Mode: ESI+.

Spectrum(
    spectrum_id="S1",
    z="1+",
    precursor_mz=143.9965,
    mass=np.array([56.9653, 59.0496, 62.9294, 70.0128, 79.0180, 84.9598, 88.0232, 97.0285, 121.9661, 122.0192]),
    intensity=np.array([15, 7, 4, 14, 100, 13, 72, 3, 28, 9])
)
Fragments with one fitting formula: 79.0180 C5H3O+. Formula: undetermined. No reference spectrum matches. Elutes at 329 s.

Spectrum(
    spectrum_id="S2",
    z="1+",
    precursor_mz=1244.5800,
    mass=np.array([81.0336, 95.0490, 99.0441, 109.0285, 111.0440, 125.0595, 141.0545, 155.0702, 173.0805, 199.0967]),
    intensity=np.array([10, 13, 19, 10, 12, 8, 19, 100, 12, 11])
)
Fragments with one fitting formula: 155.0702 C8H11O3+, 141.0545 C7H9O3+, 125.0595 C7H9O2+, 111.0440 C6H7O2+, 109.0285 C6H5O2+, 99.0441 C5H7O2+, 95.0490 C6H7O+, 81.0336 C5H5O+. Formula: undetermined. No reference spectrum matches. Elutes at 333 s.

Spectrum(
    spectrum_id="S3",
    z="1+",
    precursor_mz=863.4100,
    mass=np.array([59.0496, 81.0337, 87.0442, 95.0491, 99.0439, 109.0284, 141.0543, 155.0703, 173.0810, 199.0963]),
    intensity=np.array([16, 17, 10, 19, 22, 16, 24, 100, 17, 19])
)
Fragments with one fitting formula: 173.0810 C8H13O4+, 155.0703 C8H11O3+, 141.0543 C7H9O3+, 109.0284 C6H5O2+, 99.0439 C5H7O2+, 95.0491 C6H7O+, 87.0442 C4H7O2+, 81.0337 C5H5O+, 59.0496 C3H7O+. Formula: undetermined. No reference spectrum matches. Elutes at 325 s.

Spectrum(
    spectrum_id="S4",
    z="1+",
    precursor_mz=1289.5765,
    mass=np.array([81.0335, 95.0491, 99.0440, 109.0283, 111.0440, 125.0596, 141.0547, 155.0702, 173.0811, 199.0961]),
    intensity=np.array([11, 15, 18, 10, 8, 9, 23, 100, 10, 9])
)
Fragments with one fitting formula: 173.0811 C8H13O4+, 155.0702 C8H11O3+, 141.0547 C7H9O3+, 125.0596 C7H9O2+, 111.0440 C6H7O2+, 109.0283 C6H5O2+, 99.0440 C5H7O2+, 95.0491 C6H7O+, 81.0335 C5H5O+. Formula: undetermined. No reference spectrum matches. Elutes at 336 s.

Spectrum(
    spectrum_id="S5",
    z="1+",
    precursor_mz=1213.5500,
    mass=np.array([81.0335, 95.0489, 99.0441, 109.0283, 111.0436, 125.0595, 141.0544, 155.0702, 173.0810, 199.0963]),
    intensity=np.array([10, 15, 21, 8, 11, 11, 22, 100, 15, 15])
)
Fragments with one fitting formula: 173.0810 C8H13O4+, 155.0702 C8H11O3+, 141.0544 C7H9O3+, 125.0595 C7H9O2+, 111.0436 C6H7O2+, 109.0283 C6H5O2+, 99.0441 C5H7O2+, 95.0489 C6H7O+, 81.0335 C5H5O+. Formula: undetermined. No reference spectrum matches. Elutes at 324 s.

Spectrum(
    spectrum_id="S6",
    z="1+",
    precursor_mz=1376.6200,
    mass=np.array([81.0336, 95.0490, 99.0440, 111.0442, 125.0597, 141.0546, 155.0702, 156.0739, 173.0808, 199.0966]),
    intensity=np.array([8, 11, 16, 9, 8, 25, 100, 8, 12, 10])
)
Fragments with one fitting formula: 173.0808 C8H13O4+, 155.0702 C8H11O3+, 141.0546 C7H9O3+, 125.0597 C7H9O2+, 111.0442 C6H7O2+, 99.0440 C5H7O2+, 95.0490 C6H7O+, 81.0336 C5H5O+. Formula: undetermined. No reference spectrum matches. Elutes at 333 s.

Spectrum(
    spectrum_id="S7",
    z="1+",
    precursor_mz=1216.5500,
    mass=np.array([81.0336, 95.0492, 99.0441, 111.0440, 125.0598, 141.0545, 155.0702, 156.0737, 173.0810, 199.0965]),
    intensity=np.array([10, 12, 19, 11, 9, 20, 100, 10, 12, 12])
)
Fragments with one fitting formula: 173.0810 C8H13O4+, 155.0702 C8H11O3+, 141.0545 C7H9O3+, 125.0598 C7H9O2+, 111.0440 C6H7O2+, 99.0441 C5H7O2+, 95.0492 C6H7O+, 81.0336 C5H5O+. Formula: undetermined. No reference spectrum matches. Elutes at 335 s.

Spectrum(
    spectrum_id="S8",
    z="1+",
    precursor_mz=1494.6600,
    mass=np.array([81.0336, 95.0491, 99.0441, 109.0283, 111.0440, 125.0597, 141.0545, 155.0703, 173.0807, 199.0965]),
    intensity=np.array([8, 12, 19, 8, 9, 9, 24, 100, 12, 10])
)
Fragments with one fitting formula: 173.0807 C8H13O4+, 155.0703 C8H11O3+, 141.0545 C7H9O3+, 125.0597 C7H9O2+, 111.0440 C6H7O2+, 109.0283 C6H5O2+, 99.0441 C5H7O2+, 95.0491 C6H7O+, 81.0336 C5H5O+. Formula: undetermined. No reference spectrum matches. Elutes at 325 s.

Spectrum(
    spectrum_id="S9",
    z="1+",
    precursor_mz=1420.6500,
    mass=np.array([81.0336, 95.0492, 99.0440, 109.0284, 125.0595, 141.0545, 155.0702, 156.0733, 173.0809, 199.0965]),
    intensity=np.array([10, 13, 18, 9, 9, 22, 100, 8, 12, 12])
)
Fragments with one fitting formula: 173.0809 C8H13O4+, 155.0702 C8H11O3+, 141.0545 C7H9O3+, 125.0595 C7H9O2+, 109.0284 C6H5O2+, 99.0440 C5H7O2+, 95.0492 C6H7O+, 81.0336 C5H5O+. Formula: undetermined. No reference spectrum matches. Elutes at 337 s.

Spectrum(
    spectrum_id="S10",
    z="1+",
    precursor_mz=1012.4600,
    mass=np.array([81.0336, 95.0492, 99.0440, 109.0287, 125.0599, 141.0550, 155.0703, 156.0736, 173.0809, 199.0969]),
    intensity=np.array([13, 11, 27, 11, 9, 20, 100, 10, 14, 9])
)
Fragments with one fitting formula: 173.0809 C8H13O4+, 155.0703 C8H11O3+, 141.0550 C7H9O3+, 125.0599 C7H9O2+, 109.0287 C6H5O2+, 99.0440 C5H7O2+, 95.0492 C6H7O+, 81.0336 C5H5O+. Formula: undetermined. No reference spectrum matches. Elutes at 328 s.

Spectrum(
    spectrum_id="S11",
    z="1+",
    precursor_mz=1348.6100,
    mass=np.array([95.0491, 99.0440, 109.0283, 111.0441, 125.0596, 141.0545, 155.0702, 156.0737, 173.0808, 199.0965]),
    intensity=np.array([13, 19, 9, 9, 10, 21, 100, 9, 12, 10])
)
Fragments with one fitting formula: 173.0808 C8H13O4+, 155.0702 C8H11O3+, 141.0545 C7H9O3+, 125.0596 C7H9O2+, 111.0441 C6H7O2+, 109.0283 C6H5O2+, 99.0440 C5H7O2+, 95.0491 C6H7O+. Formula: undetermined. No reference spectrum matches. Elutes at 336 s.

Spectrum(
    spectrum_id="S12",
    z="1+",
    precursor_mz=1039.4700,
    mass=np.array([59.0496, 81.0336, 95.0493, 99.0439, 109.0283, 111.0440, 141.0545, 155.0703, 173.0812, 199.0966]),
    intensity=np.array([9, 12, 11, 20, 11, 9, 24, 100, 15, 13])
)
Fragments with one fitting formula: 155.0703 C8H11O3+, 141.0545 C7H9O3+, 111.0440 C6H7O2+, 109.0283 C6H5O2+, 99.0439 C5H7O2+, 95.0493 C6H7O+, 81.0336 C5H5O+, 59.0496 C3H7O+. Formula: undetermined. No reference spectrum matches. Elutes at 326 s.

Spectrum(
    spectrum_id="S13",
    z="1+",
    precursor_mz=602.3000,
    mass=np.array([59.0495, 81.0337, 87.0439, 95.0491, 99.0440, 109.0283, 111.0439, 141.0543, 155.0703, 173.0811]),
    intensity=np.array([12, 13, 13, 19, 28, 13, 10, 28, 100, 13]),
    label=["C3H7O+", "C5H5O+", "C4H7O2+", "C6H7O+", "C5H7O2+", "C6H5O2+", "C6H7O2+", "C7H9O3+", "C8H11O3+", "C8H13O4+"]
)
Likely formula C25H44O15 ([M+NH4]+, ion C25H48NO15+). Elutes at 324 s.

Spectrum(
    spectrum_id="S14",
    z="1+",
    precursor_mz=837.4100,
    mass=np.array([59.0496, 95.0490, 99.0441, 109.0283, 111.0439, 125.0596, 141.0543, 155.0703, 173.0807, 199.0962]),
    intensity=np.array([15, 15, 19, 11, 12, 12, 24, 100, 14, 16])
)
Fragments with one fitting formula: 173.0807 C8H13O4+, 155.0703 C8H11O3+, 141.0543 C7H9O3+, 125.0596 C7H9O2+, 111.0439 C6H7O2+, 109.0283 C6H5O2+, 99.0441 C5H7O2+, 95.0490 C6H7O+, 59.0496 C3H7O+. Formula: undetermined. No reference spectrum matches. Elutes at 327 s.

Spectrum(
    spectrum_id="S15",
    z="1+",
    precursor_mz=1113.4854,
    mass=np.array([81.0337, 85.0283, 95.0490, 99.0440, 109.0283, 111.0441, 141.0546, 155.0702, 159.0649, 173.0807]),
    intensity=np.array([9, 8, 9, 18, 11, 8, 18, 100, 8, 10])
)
Fragments with one fitting formula: 155.0702 C8H11O3+, 141.0546 C7H9O3+, 111.0441 C6H7O2+, 109.0283 C6H5O2+, 99.0440 C5H7O2+, 95.0490 C6H7O+, 85.0283 C4H5O2+, 81.0337 C5H5O+. Formula: undetermined. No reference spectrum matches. Elutes at 334 s.

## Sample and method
Sample origin: Homo sapiens
Acquired on: Q Exactive
Preparation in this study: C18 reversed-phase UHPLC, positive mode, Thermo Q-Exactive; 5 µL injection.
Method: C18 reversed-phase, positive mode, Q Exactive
Time: waking
Data set: SEED - - part 1 Jan 2018
MassIVE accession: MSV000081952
